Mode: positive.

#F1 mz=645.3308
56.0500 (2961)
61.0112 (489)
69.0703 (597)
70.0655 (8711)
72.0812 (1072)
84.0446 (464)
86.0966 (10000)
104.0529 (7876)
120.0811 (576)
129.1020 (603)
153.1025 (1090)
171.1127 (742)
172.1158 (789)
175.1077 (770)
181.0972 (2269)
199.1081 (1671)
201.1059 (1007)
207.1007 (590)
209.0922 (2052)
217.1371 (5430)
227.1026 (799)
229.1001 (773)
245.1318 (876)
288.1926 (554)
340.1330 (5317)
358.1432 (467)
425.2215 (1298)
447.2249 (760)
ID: Best ion formula, uncertain: C28H49N6O9S+. RT = 4.7 min.
Fragment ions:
  358.1432 = C15H24N3O5S+
  288.1926 = C13H26N3O4+
  227.1026 = C10H15N2O4+
  217.1371 = C10H21N2OS+
  209.0922 = C10H13N2O3+
  201.1059 = C9H17N2OS+
  199.1081 = C9H15N2O3+
  181.0972 = C9H13N2O2+
  175.1077 = C7H15N2O3+
  172.1158 = C9H18NS+
  171.1127 = C8H15N2O2+
  153.1025 = C8H13N2O+
  129.1020 = C6H13N2O+
  120.0811 = C8H10N+
  104.0529 = C4H10NS+
  86.0966 = C5H12N+
  84.0446 = C4H6NO+
  72.0812 = C4H10N+
  70.0655 = C4H8N+
  69.0703 = C5H9+
  61.0112 = C2H5S+
  56.0500 = C3H6N+
Ranked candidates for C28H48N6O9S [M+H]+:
  CCC(C)C(NC(=O)C(CCSC)NC(=O)C1CCCN1C(=O)C(N)CCC(=O)O)C(=O)NCC(=O)NC(C(=O)O)C(C)C 0.19
  none of these 0.81

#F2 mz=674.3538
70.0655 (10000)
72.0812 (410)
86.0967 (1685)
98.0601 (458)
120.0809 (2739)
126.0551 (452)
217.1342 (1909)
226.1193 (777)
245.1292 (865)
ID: [M+H]+ of C32H47N7O9; a weak lead is CC(C)C(NC(=O)C(CO)NC(=O)C(CCC(N)=O)NC(=O)C1CCCN1C(=O)C1CCCN1C(=O)C(N)Cc1ccccc1)C(=O)O or something close to it. Likely class: Polypeptides. RT = 4.7 min.
Fragment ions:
  245.1292 = C14H17N2O2+
  226.1193 = C10H16N3O3+
  217.1342 = C13H17N2O+
  126.0551 = C6H8NO2+
  120.0809 = C8H10N+
  98.0601 = C5H8NO+
  86.0967 = C5H12N+
  72.0812 = C4H10N+
  70.0655 = C4H8N+
Ranked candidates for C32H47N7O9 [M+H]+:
  CC(C)C(NC(=O)C(CO)NC(=O)C(CCC(N)=O)NC(=O)C1CCCN1C(=O)C1CCCN1C(=O)C(N)Cc1ccccc1)C(=O)O 0.69
  none of these 0.31

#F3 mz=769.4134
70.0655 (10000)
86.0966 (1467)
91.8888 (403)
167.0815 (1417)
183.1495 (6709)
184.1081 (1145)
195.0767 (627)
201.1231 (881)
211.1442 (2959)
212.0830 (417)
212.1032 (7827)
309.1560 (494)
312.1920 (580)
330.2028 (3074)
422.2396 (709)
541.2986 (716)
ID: Likely formula C34H56N8O12 ([M+H]+, ion C34H57N8O12+). RT = 4.7 min.
Fragment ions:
  212.1032 = C9H14N3O3+
  211.1442 = C11H19N2O2+
  201.1231 = C9H17N2O3+
  195.0767 = C9H11N2O3+
  184.1081 = C8H14N3O2+
  183.1495 = C10H19N2O+
  167.0815 = C8H11N2O2+
  86.0966 = C5H12N+
  70.0655 = C4H8N+

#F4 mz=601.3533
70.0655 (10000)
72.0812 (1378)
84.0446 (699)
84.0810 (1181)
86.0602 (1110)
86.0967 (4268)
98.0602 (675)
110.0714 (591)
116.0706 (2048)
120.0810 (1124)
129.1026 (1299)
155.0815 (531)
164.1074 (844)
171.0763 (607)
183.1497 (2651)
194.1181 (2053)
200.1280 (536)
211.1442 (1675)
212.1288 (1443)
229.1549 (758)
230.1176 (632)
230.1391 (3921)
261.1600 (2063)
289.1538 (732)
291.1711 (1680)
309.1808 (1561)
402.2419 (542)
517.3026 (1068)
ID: Likely formula C27H48N6O9 ([M+H]+, ion C27H49N6O9+). This scan alone may not settle the call. RT = 4.7 min.
Fragment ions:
  309.1808 = C16H25N2O4+
  291.1711 = C16H23N2O3+
  261.1600 = C15H21N2O2+
  230.1176 = C14H16NO2+
  229.1549 = C11H21N2O3+
  212.1288 = C11H18NO3+
  211.1442 = C11H19N2O2+
  200.1280 = C10H18NO3+
  194.1181 = C11H16NO2+
  183.1497 = C10H19N2O+
  171.0763 = C7H11N2O3+
  164.1074 = C10H14NO+
  155.0815 = C7H11N2O2+
  129.1026 = C6H13N2O+
  120.0810 = C8H10N+
  116.0706 = C5H10NO2+
  110.0714 = C5H8N3+
  98.0602 = C5H8NO+
  86.0967 = C5H12N+
  86.0602 = C4H8NO+
  84.0810 = C5H10N+
  84.0446 = C4H6NO+
  72.0812 = C4H10N+
  70.0655 = C4H8N+

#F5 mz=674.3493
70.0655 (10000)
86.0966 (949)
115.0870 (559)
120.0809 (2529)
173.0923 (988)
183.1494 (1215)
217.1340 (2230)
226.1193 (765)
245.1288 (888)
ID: [M+H]+ of C32H47N7O9; a weak lead is CC(C)C(NC(=O)C(CO)NC(=O)C(CCC(N)=O)NC(=O)C1CCCN1C(=O)C1CCCN1C(=O)C(N)Cc1ccccc1)C(=O)O or something close to it. Likely class: Polypeptides. RT = 4.7 min.
Fragment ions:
  245.1288 = C14H17N2O2+
  226.1193 = C10H16N3O3+
  217.1340 = C13H17N2O+
  183.1494 = C10H19N2O+
  173.0923 = C7H13N2O3+
  120.0809 = C8H10N+
  115.0870 = C5H11N2O+
  86.0966 = C5H12N+
  70.0655 = C4H8N+
Ranked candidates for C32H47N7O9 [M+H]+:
  CC(C)C(NC(=O)C(CO)NC(=O)C(CCC(N)=O)NC(=O)C1CCCN1C(=O)C1CCCN1C(=O)C(N)Cc1ccccc1)C(=O)O 0.68
  none of these 0.32

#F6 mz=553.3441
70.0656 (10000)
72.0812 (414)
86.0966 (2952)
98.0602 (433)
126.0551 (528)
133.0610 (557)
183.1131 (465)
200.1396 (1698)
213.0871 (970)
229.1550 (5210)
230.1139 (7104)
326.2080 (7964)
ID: Small ions: 126.0551 C6H8NO2+, 86.0966 C5H12N+, 70.0656 C4H8N+. RT = 4.7 min

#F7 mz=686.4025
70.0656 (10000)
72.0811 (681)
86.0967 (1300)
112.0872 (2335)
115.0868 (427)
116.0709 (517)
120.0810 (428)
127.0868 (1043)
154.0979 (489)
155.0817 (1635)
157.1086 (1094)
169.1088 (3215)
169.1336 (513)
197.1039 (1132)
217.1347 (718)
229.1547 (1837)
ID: Best ion formula, uncertain: C33H52N9O7+. RT = 4.6 min.
Fragment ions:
  229.1547 = C11H21N2O3+
  217.1347 = C13H17N2O+
  197.1039 = C8H13N4O2+
  169.1336 = C9H17N2O+
  169.1088 = C7H13N4O+
  157.1086 = C6H13N4O+
  155.0817 = C7H11N2O2+
  154.0979 = C7H12N3O+
  127.0868 = C6H11N2O+
  120.0810 = C8H10N+
  116.0709 = C5H10NO2+
  115.0868 = C5H11N2O+
  112.0872 = C5H10N3+
  86.0967 = C5H12N+
  72.0811 = C4H10N+
  70.0656 = C4H8N+

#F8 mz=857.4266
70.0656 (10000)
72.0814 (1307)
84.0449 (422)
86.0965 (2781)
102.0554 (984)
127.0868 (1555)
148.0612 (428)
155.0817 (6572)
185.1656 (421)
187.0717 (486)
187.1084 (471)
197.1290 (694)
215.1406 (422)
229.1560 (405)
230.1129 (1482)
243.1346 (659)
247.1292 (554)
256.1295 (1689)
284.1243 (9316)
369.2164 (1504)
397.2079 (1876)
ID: Small ions: 155.0817 C7H11N2O2+, 127.0868 C6H11N2O+, 102.0554 C4H8NO2+, 86.0965 C5H12N+, 72.0814 C4H10N+, 70.0656 C4H8N+. RT = 4.7 min

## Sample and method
Instrument: Q Exactive
Preparation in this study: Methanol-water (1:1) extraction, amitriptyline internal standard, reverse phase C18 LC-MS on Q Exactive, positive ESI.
Medium: diluted BHI
Time: 0 h
Method: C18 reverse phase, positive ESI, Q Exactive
Extract: methanol-water (1:1)
Treatment: phloretin
Run type: medium control
Setting: anaerobic
Title: Bacteroides thetaiotaomicron
Accession: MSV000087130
